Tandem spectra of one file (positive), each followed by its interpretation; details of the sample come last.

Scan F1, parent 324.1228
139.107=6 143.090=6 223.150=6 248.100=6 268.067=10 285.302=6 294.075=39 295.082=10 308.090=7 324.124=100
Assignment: Composition C19H18NO4+; not identified further. RT = 399 s

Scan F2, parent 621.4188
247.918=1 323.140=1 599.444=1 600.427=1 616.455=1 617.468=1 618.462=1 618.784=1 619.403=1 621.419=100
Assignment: Composition C30H62NaO11+; not identified further. Another ion of the same compound would help confirm this. RT = 353 s

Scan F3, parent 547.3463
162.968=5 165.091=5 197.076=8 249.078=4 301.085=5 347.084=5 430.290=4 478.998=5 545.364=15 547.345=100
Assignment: Composition C26H52NaO10+; not identified further. Another ion of the same compound would help confirm this. RT = 364 s

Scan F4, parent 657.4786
115.077=25 117.091=100 [C6H13O2+] 121.061=16 175.132=34 [C9H19O3+] 220.978=11 [C2H5O12+] 233.183=31 310.233=11 378.156=10 450.962=10 655.258=10
Assignment: Likely PPG (11), CC(O)COC(C)COC(C)COC(C)COC(C)COC(C)COC(C)COC(C)COC(C)COC(C)COC(C)CO (C33H68O12, [M+H]+). This scan alone may not settle the call. (p = 0.79). RT = 379 s.
Ranked candidates for C33H68O12 [M+H]+: PPG (11), CC(O)COC(C)COC(C)COC(C)COC(C)COC(C)COC(C)COC(C)COC(C)COC(C)COC(C)CO (0.79); something else (0.21)

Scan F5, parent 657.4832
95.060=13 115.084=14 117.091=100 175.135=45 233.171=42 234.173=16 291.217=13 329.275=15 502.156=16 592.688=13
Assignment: Composition C33H69O12+; not identified further. This scan alone may not settle the call. Some main peaks are unassigned, so the spectrum may be mixed. RT = 381 s

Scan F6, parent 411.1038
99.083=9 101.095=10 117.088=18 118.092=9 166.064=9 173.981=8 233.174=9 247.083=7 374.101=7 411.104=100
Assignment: Ion formula probably C20H20NaO8+. This scan alone may not settle the call. RT = 363 s

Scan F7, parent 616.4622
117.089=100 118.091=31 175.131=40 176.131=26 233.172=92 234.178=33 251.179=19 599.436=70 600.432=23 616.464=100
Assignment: Ion formula probably C30H66NO11+. Some main peaks are unassigned, so the spectrum may be mixed. RT = 351 s

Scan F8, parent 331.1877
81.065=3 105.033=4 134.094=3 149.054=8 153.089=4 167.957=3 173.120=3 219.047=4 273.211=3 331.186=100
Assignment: Composition C18H28NaO4+; not identified further. Another ion of the same compound would help confirm this. RT = 389 s

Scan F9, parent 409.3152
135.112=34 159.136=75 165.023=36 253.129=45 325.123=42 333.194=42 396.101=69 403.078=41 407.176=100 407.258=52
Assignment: Ion formula probably C21H45O7+. This scan alone may not settle the call. Some main peaks are unassigned, so the spectrum may be mixed. RT = 361 s

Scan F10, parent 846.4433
119.085=29 [C9H11+] 135.079=12 147.065=2 281.138=6 [C15H21O5+] 415.213=36 416.213=12 [C16H34NO11+] 432.242=5 [C17H38NO11+] 434.188=4 [C33H24N+] 437.193=100 [C26H29O6+] 438.197=15
Assignment: [2M+NH4]+ of C24H30O6; a weak lead is Dimethyldibenzylidene sorbitol, Cc1ccc(C2OC3COC(c4ccc(C)c(C)c4)OC3C(C(O)CO)O2)cc1C or something close to it. Another ion of the same compound would help confirm this. (p = 0.66). RT = 369 s

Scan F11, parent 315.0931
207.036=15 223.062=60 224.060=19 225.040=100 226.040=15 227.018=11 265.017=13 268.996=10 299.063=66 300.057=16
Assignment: Reads as siloxane background ion. This scan alone may not settle the call. (p = 0.93). RT = 398 s

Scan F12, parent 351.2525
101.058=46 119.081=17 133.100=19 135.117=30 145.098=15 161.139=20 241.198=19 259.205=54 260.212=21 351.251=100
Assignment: Composition C21H35O4+; not identified further. RT = 373 s

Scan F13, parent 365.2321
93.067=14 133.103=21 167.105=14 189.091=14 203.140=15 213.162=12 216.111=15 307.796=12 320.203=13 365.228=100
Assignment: Ion formula probably C21H33O5+. This scan alone may not settle the call. Some main peaks are unassigned, so the spectrum may be mixed. RT = 358 s

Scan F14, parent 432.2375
107.085=12 [C8H11+] 119.083=100 120.085=12 129.050=11 135.079=38 281.138=24 415.213=26 416.223=21 429.282=11 430.286=15
Assignment: Ion formula probably C23H31N5NaO2+. (p = 0.57). RT = 370 s

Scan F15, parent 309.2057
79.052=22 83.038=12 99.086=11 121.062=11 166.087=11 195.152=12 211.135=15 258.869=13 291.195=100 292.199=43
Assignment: Ion formula probably C18H29O4+. Some main peaks are unassigned, so the spectrum may be mixed. RT = 390 s

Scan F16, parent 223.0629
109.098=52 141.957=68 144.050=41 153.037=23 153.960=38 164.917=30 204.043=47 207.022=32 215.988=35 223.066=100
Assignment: Reads as siloxane background ion. This scan alone may not settle the call. (p = 0.93). RT = 404 s

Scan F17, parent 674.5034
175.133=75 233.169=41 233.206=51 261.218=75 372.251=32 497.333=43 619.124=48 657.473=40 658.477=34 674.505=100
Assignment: Composition C33H72NO12+; not identified further. Another ion of the same compound would help confirm this. Some main peaks are unassigned, so the spectrum may be mixed. RT = 383 s

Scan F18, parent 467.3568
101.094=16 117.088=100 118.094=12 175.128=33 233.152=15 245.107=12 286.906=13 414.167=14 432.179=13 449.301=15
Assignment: Ion formula probably C24H51O8+. Some main peaks are unassigned, so the spectrum may be mixed. RT = 392 s

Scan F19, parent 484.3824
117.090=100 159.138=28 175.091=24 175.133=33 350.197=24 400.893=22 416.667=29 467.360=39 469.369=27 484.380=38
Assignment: Ion formula probably C24H54NO8+. Another ion of the same compound would help confirm this. RT = 394 s

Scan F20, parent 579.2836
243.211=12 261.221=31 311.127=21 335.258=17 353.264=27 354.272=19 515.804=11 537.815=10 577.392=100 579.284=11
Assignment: Ion formula probably C27H47O11S+. This scan alone may not settle the call. Some main peaks are unassigned, so the spectrum may be mixed. RT = 383 s

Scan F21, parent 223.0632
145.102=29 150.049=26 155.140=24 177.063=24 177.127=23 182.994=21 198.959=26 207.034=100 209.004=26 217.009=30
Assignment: Reads as siloxane background ion. This scan alone may not settle the call. (p = 0.93). RT = 403 s

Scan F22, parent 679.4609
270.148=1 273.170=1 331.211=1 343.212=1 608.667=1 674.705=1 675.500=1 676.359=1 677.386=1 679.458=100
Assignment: Ion formula probably C33H68NaO12+. Another ion of the same compound would help confirm this. RT = 380 s

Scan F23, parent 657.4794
117.090=100 [C6H13O2+] 118.096=21 135.105=21 175.131=43 [C9H19O3+] 176.129=14 229.079=14 233.173=40 [C12H25O4+] 234.182=34 299.059=15 487.085=18
Assignment: Likely PPG (11), CC(O)COC(C)COC(C)COC(C)COC(C)COC(C)COC(C)COC(C)COC(C)COC(C)COC(C)CO (C33H68O12, [M+H]+). (p = 0.83). RT = 379 s.
Ranked candidates for C33H68O12 [M+H]+: PPG (11), CC(O)COC(C)COC(C)COC(C)COC(C)COC(C)COC(C)COC(C)COC(C)COC(C)COC(C)CO (0.83); something else (0.17)

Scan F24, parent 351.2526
119.084=15 [C9H11+] 121.102=22 [C9H13+] 135.115=24 [C10H15+] 147.116=13 [C11H15+] 161.133=18 [C12H17+] 241.196=21 [C18H25+] 259.206=77 [C18H27O+ loss of C3H8O3] 260.208=16 277.216=32 [C18H29O2+ loss of C3H6O2] 351.252=100 [precursor]
Assignment: Likely formula C21H34O4 ([M+H]+, ion C21H35O4+). (p = 0.82). RT = 372 s

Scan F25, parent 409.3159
101.097=34 [C6H13O+] 108.092=12 116.080=15 117.091=100 [C6H13O2+] 167.038=14 175.131=32 [C9H19O3+] 177.063=16 192.849=12 234.167=15 407.232=21
Assignment: Likely formula C21H44O7 ([M+H]+, ion C21H45O7+). (p = 0.76). RT = 355 s.
Ranked candidates for C21H44O7 [M+H]+: CC(O)COC(C)COC(C)COC(C)COC(C)COC(C)COC(C)C (in silico) (0.11); COCCOC(C)COC(C)COC(C)COC(C)COC(C)COC(C)C (0.06); something else (0.83)

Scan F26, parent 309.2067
79.053=7 [C6H7+] 97.099=10 107.080=4 121.101=8 [C9H13+] 125.097=5 193.118=4 223.132=20 [C13H19O3+ loss of C5H10O] 273.184=6 [C18H25O2+ loss of 2 H2O] 291.196=100 [C18H27O3+ loss of H2O] 292.198=23
Assignment: Likely formula C18H28O4 ([M+H]+, ion C18H29O4+). (p = 0.84). RT = 388 s

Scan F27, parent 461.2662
98.984=8 [H4O4P+] 109.065=10 [C7H9O+] 175.146=8 [C13H19+] 201.051=15 [C5H14O6P+] 217.205=9 261.221=8 [C18H29O+] 335.259=100 [C21H35O3+] 336.262=32 415.465=8 459.286=14
Assignment: Likely formula C23H41O7P ([M+H]+, ion C23H42O7P+). (p = 0.70). RT = 358 s.
Ranked candidates for C23H41O7P [M+H]+: CCC=CCC=CCC=CCCCCCCCC(=O)OCC(O)COP(=O)(O)OCC (0.30); CCCCCC=CCC=CCC=CCCCCC(=O)OCC(O)COP(=O)(O)OCC (0.26); something else (0.44)

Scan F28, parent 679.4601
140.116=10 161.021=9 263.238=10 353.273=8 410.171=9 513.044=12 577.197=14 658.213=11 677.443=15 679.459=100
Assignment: Ion formula probably C33H68NaO12+. Another ion of the same compound would help confirm this. RT = 387 s

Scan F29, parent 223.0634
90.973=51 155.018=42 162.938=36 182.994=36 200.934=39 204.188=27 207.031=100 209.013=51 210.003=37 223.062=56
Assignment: Reads as siloxane background ion. This scan alone may not settle the call. (p = 0.93). RT = 400 s

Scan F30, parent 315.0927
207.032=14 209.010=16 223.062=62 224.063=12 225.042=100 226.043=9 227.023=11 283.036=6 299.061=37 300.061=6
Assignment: Reads as siloxane background ion. (p = 0.95). RT = 397 s

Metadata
Sample origin: Citrus sinensis
MS platform: maXis 4G
Study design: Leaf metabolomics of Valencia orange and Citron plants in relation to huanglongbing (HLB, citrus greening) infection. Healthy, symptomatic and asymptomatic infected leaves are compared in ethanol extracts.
Extract: ethanol
Strain: Valencia orange
Material: leaf
Study: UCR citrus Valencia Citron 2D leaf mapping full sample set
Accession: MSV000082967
